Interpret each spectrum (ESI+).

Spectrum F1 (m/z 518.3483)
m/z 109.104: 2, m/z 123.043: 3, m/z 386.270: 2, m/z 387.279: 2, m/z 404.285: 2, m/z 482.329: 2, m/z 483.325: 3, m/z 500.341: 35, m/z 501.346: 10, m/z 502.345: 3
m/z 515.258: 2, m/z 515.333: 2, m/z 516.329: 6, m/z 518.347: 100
Best ion formula, uncertain: C30H48NO6+. This scan alone may not settle the call. Retention 310 s.

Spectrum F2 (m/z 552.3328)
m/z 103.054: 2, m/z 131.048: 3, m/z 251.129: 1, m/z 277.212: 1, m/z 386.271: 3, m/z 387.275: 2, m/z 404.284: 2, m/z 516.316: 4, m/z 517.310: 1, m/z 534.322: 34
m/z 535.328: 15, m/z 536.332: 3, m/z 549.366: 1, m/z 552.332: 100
Best ion formula, uncertain: C33H46NO6+. This scan alone may not settle the call. Confidence 0.78. Retention 311 s.
Peaks:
103.054 C8H7+
131.048 C9H7O+
387.275 C21H39O6+
534.322 C33H44NO5+ (H2O lost)
535.328 C33H45NO5+•
552.332 C33H46NO6+ precursor

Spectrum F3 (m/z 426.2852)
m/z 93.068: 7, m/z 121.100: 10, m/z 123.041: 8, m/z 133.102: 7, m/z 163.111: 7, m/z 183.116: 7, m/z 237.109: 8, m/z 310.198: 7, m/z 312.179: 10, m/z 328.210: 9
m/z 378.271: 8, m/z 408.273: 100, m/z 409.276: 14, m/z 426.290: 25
Best ion formula, uncertain: C23H40NO6+. Confidence 0.81. Retention 313 s.
Peaks:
163.111 C11H15O+
183.116 C14H15+
312.179 C16H26NO5+
408.273 C23H38NO5+ (H2O lost)

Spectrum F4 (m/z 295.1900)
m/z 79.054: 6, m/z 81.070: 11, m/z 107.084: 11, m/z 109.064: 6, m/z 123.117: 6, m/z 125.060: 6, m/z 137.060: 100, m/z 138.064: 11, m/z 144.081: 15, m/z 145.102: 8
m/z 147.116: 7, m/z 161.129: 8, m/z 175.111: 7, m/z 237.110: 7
C17H27O4+; most likely C17H26O4 as [M+H]+. No structure assigned. Confidence 0.82. Retention 315 s.
Peaks:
79.054 C6H7+
81.070 C6H9+
109.064 C7H9O+
123.117 C9H15+
125.060 C7H9O2+
137.060 C8H9O2+
145.102 C11H13+
147.116 C11H15+
175.111 C12H15O+

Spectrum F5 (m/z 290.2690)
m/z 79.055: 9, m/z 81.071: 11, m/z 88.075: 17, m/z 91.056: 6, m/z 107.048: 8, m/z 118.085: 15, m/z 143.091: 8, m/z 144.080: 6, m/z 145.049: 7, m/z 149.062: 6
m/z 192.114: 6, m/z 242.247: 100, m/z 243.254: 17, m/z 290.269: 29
Composition C16H36NO3+; not identified further. This scan alone may not settle the call. Confidence 0.92. Retention 320 s.
Peaks:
79.055 C6H7+
81.071 C6H9+
88.075 C4H10NO+
242.247 C15H32NO+ (CH4O2 lost)
290.269 C16H36NO3+ precursor
Structure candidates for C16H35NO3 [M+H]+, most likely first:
N,N-bis(2-hydroxyethyl)dodecan-1-amine oxide, CCCCCCCCCCCC[N+]([O-])(CCO)CCO: 0.30
not listed: 0.70

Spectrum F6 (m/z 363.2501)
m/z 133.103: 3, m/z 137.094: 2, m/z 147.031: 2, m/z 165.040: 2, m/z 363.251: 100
Best ion formula, uncertain: C20H36NaO4+. This scan alone may not settle the call. Retention 338 s.

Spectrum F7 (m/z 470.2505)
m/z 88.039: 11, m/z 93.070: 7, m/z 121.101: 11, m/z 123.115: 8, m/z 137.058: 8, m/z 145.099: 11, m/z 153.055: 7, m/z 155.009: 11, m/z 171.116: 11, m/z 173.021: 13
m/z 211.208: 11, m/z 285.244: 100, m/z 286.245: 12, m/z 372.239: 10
Best ion formula, uncertain: C20H41NO9P+. This scan alone may not settle the call. Retention 348 s.

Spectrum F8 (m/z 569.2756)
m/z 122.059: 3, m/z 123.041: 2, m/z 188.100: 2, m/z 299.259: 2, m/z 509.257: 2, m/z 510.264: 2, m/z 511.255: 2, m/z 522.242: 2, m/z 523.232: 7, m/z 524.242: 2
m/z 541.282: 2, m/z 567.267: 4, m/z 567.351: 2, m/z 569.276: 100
Mass differences fit C2H6O to 523.232. Retention 354 s.

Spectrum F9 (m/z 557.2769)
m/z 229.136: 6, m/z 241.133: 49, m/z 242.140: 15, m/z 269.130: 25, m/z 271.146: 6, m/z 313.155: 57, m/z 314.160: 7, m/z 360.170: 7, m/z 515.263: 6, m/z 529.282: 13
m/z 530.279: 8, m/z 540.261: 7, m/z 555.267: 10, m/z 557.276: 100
C32H37N4O5+; most likely C32H36N4O5 as [M+H]+. No structure assigned. This scan alone may not settle the call. Confidence 0.73. Retention 356 s.
Peaks:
241.133 C15H17N2O+
242.140 C15H18N2O+•
313.155 C18H21N2O3+
360.170 C22H22N3O2+
515.263 C30H35N4O4+ (C2H2O lost)
529.282 C31H37N4O4+ (CO lost)
557.276 C32H37N4O5+ precursor

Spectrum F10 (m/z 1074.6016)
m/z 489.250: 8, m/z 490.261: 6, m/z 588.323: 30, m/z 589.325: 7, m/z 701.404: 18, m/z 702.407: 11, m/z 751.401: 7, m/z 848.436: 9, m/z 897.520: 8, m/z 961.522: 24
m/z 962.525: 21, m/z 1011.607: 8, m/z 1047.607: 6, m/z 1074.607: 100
C56H84N9O10S+; most likely C56H83N9O10S as [M+H]+. No structure assigned. Likely class: Carboxylic acids and derivatives. Confidence 0.92. Retention 359 s.
Peaks:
962.525 C52H76N5O10S+
1074.607 C56H84N9O10S+ precursor
Structure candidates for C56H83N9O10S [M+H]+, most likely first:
CCC(C)C1N=C(O)C(CC(C)C)N=C(O)C(CC[S+](C)[O-])N=C(O)C(C(C)CC)N=C(O)C(C(C)C)N=C(O)C(Cc2ccccc2)N=C(O)C(Cc2ccccc2)N=C(O)C2CCCN2C(=O)C2CCCN2C1=O: 0.49
Cyclolinopeptide C, CCC(C)C1NC(=O)C(CC[S+](C)[O-])NC(=O)C(C(C)CC)NC(=O)C(C(C)C)NC(=O)C(Cc2ccccc2)NC(=O)C(Cc2ccccc2)NC(=O)C2CCCN2C(=O)C2CCCN2C(=O)C(C(C)CC)NC1=O: 0.18
not listed: 0.33

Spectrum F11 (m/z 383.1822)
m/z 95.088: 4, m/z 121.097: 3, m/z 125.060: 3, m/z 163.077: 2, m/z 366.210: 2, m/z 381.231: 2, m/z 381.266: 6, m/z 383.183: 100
Best ion formula, uncertain: C21H28NaO5+. This scan alone may not settle the call. Retention 364 s.

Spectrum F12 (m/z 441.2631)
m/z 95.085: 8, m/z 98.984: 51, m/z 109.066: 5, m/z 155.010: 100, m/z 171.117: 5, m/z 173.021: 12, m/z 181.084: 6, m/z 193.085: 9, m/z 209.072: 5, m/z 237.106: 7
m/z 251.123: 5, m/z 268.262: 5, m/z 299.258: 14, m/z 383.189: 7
Best ion formula, uncertain: C20H42O8P+. Confidence 0.57. Retention 372 s.
Peaks:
95.085 C7H11+
98.984 H4O4P+
109.066 C7H9O+
155.010 C3H8O5P+
171.117 C13H15+
173.021 C3H10O6P+
193.085 C11H13O3+
299.258 C18H35O3+

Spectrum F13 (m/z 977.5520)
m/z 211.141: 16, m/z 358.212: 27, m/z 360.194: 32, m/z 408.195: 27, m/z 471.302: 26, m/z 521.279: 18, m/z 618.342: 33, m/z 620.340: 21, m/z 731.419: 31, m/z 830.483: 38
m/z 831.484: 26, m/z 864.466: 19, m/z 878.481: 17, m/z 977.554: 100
[M+H]+ of C51H76N8O9S; a weak lead is Cyclolinopeptide E, CCC(C)C1NC(=O)C(Cc2ccccc2)NC(=O)C(C(C)CC)NC(=O)C2CCCN2C(=O)C(Cc2ccccc2)NC(=O)C(C(C)C)NC(=O)C(C(C)CC)NC(=O)C(CC[S+](C)[O-])NC1=O or something close to it. Likely class: Carboxylic acids and derivatives. This scan alone may not settle the call. Confidence 0.52. Retention 376 s.
Peaks:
864.466 C45H66N7O8S+
878.481 C46H68N7O8S+ (C5H9NO lost)
977.554 C51H77N8O9S+ precursor
Structure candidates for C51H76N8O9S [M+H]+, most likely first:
CCC(C)C1N=C(O)C(Cc2ccccc2)N=C(O)C(CC(C)C)N=C(O)C2CCCN2C(=O)C(Cc2ccccc2)N=C(O)C(C(C)C)N=C(O)C(CC(C)C)N=C(O)C(CC[S+](C)[O-])N=C1O: 0.30
Cyclolinopeptide E, CCC(C)C1NC(=O)C(Cc2ccccc2)NC(=O)C(C(C)CC)NC(=O)C2CCCN2C(=O)C(Cc2ccccc2)NC(=O)C(C(C)C)NC(=O)C(C(C)CC)NC(=O)C(CC[S+](C)[O-])NC1=O: 0.08
not listed: 0.62

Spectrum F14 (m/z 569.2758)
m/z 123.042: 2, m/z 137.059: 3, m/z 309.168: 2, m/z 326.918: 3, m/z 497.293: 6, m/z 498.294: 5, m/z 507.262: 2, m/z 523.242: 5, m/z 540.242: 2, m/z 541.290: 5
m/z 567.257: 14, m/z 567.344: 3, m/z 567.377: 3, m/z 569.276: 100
Best ion formula, uncertain: C33H37N4O5+. This scan alone may not settle the call. Retention 377 s.

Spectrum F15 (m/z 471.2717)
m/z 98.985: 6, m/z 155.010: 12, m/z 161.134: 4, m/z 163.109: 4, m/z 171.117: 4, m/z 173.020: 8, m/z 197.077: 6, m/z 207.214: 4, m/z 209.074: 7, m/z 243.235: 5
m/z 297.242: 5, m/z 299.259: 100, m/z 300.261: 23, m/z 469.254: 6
Likely the lipid LPG 15:0 (C21H43O9P, [M+H]+). This scan alone may not settle the call. Confidence 0.71. Retention 378 s.
Peaks:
98.985 H4O4P+
155.010 C3H8O5P+
171.117 C13H15+
173.020 C3H10O6P+
297.242 C18H33O3+
299.259 C18H35O3+

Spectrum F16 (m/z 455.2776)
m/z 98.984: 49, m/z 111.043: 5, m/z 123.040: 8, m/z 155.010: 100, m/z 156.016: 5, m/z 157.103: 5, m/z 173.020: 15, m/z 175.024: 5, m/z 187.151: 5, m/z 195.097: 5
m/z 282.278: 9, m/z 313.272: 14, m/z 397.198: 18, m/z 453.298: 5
Best ion formula, uncertain: C21H44O8P+. Likely class: Glycerophospholipids. This scan alone may not settle the call. Confidence 0.73. Retention 389 s.
Peaks:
98.984 H4O4P+
111.043 C6H7O2+
155.010 C3H8O5P+
173.020 C3H10O6P+
397.198 C17H34O8P+ (C4H10 lost)

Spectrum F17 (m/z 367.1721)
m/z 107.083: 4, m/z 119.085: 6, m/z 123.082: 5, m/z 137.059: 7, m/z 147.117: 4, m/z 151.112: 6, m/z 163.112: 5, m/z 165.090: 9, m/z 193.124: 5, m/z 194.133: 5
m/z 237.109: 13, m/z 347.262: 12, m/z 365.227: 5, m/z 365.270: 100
Fragments with one fitting formula: 151.112 C10H15O+, 119.085 C9H11+. Retention 396 s.

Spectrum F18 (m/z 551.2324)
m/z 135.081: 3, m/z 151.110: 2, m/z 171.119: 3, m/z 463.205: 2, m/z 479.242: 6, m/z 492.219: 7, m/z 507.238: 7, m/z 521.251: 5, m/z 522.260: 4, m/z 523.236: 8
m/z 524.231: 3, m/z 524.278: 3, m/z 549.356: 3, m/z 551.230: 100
Mass differences fit CO to 523.236. Fragments with one fitting formula: 135.081 C9H11O+. Retention 408 s.

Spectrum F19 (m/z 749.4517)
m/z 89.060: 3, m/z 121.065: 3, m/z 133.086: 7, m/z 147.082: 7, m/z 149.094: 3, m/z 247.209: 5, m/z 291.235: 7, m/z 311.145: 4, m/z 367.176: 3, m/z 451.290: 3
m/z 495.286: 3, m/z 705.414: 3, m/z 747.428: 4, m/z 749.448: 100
Best ion formula, uncertain: C34H69O17+. This scan alone may not settle the call. Retention 414 s.

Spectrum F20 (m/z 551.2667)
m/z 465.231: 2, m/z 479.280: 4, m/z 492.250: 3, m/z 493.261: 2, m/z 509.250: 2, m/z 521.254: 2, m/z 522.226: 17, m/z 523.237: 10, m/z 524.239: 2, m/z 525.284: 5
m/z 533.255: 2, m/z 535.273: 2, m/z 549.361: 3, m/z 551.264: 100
Best ion formula, uncertain: C33H35N4O4+. This scan alone may not settle the call. Retention 421 s.

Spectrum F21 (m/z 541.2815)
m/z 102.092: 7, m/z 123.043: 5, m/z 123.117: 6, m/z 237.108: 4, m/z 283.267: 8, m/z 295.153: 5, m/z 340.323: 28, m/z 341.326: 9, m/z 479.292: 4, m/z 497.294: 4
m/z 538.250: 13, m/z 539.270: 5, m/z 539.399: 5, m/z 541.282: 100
Fragments with one fitting formula: 123.117 C9H15+, 102.092 C5H12NO+. Retention 447 s.

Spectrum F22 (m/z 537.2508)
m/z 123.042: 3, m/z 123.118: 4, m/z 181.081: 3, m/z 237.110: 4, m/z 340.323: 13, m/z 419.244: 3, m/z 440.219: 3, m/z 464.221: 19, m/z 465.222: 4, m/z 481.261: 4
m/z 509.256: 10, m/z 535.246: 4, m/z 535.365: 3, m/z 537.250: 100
C32H33N4O4+; most likely C32H32N4O4 as [M+H]+. No structure assigned. This scan alone may not settle the call. Confidence 0.73. Retention 448 s.
Peaks:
123.042 C5H5N3O+•
123.118 C9H15+
237.110 C11H15N3O3+•
440.219 C27H28N4O2+•
464.221 C31H30NO3+ (CH3N3O lost)
481.261 C30H33N4O2+ (C2O2 lost)
509.256 C31H33N4O3+ (CO lost)
Structure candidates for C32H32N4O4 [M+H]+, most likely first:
C=Cc1c(C)c2cc3nc(cc4[nH]c(cc5nc(cc1[nH]2)C(C)=C5CC)c(C)c4C(=O)O)C(CCC(=O)O)=C3C: 0.08
CCC1=C(C)C2=CC3=NC(=CC4=NC(=CC5=NC(=CC1=N2)C(C)=C5)C(C)=C4CCC(=O)O)C(CCC(=O)O)=C3C: 0.04
not listed: 0.88

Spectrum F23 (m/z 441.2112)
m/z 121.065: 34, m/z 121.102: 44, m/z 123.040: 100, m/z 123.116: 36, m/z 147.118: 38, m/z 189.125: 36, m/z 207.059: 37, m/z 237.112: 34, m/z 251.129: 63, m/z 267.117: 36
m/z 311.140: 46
Composition C20H34NaO9+; not identified further. This scan alone may not settle the call. Retention 453 s.

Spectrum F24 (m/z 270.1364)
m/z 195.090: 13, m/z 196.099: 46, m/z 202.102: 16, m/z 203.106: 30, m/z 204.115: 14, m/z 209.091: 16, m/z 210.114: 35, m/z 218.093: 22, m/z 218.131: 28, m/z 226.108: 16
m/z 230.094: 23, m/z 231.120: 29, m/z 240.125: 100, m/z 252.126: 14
Mass differences fit H2O to 252.126, CH2O to 240.125, C2H4O2 to 210.114. Candidate ion formulas, none certain: C12H21N3O2P+ 0.12. Retention 473 s.

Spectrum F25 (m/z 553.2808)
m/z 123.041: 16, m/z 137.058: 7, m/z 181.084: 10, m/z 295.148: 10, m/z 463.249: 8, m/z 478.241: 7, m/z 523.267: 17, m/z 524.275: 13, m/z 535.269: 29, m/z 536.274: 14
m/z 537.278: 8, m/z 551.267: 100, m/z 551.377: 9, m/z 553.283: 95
Mass differences fit H2O to 535.269. Retention 476 s.

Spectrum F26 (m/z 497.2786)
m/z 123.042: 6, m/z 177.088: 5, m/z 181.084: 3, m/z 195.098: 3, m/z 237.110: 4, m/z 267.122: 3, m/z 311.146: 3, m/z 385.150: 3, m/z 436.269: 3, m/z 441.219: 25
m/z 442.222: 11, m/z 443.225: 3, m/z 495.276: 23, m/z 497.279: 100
Best ion formula, uncertain: C24H41N4O5S+. This scan alone may not settle the call. Retention 479 s.

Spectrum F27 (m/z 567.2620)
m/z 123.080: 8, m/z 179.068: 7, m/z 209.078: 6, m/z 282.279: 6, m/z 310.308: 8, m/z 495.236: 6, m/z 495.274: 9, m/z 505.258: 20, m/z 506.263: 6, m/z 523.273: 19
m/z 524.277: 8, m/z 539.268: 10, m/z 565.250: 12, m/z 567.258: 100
Mass differences fit CO to 539.268, CO2 to 523.273. Fragments with one fitting formula: 123.080 C8H11O+. Retention 509 s.

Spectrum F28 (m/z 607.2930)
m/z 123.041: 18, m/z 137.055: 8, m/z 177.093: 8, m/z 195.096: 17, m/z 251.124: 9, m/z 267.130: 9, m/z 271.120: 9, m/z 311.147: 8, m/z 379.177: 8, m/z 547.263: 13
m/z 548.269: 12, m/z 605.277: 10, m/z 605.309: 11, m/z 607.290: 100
Best ion formula, uncertain: C36H39N4O5+. This scan alone may not settle the call. Retention 531 s.

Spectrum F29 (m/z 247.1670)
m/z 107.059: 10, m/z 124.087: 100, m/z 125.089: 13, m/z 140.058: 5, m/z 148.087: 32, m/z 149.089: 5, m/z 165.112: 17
Best ion formula, uncertain: C12H19N6+. Confidence 0.74. Retention 532 s.
Peaks:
124.087 C6H10N3+
148.087 C8H10N3+ (C4H9N3 lost)

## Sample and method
Organism or sample type: Ceratotherium simum simum
MS platform: maXis
Preparation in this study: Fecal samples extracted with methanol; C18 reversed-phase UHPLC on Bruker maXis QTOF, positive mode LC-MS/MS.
Extract: methanol
Method: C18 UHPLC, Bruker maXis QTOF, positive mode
Material: feces
Data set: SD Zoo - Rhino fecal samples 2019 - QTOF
Tags: rhino, transition, fecal metabolome
Accession: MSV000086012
